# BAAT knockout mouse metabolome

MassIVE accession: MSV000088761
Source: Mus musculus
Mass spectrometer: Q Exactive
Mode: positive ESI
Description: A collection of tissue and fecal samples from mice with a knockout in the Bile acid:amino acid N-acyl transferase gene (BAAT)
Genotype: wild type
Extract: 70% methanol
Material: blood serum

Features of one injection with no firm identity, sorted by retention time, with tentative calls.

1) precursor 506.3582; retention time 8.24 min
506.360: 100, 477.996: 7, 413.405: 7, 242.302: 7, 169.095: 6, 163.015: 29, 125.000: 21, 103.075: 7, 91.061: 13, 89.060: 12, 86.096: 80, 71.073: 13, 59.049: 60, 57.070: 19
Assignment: Best ion formula, uncertain: C26H53NO6P+. This scan alone may not settle the call. Confidence 0.66.

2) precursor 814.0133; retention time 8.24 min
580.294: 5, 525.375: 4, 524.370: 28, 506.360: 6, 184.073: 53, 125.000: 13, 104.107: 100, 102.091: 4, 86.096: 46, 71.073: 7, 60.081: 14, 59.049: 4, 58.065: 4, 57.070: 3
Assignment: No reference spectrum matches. No formula scored well. Fragments with one fitting formula: 104.107 C5H14NO+, 86.096 C5H12N+, 60.081 C3H10N+. Often a marker: 104.107 (choline); isomers are possible.

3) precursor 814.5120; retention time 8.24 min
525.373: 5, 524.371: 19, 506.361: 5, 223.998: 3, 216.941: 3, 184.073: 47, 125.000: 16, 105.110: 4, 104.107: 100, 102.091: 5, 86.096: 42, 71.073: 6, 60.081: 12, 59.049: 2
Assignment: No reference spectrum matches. No formula scored well. Fragments with one fitting formula: 104.107 C5H14NO+, 86.096 C5H12N+, 60.081 C3H10N+. Often a marker: 104.107 (choline); isomers are possible.

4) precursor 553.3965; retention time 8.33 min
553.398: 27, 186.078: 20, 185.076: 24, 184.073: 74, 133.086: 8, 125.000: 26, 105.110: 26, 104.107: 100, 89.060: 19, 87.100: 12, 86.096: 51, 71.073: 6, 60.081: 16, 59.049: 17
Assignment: A weak lead: LPC 19:1, C27H54NO7P, [M+NH4]+. Confidence 0.60.

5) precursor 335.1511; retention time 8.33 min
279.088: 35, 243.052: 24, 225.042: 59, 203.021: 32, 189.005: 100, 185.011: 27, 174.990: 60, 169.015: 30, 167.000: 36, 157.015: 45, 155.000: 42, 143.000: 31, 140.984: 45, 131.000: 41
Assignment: Likely nickel adduct ion: NiC18H29O2+. Confidence 0.88.

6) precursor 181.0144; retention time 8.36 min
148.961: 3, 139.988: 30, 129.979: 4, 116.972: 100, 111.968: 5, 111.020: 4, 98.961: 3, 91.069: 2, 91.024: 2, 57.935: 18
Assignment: Likely inorganic or metal-containing ion. Confidence 0.80.

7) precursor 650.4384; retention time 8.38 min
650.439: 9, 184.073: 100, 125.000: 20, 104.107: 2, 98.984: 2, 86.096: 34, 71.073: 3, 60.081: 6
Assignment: Probably PC 25:1;O, C33H65NO9P, as [M]+. Confidence 0.70.

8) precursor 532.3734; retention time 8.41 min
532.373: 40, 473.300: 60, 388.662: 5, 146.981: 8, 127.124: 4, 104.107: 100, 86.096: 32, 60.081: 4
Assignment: Probably LPC O-18:0, C26H56NO6P, as [M+Na]+. Confidence 0.84.
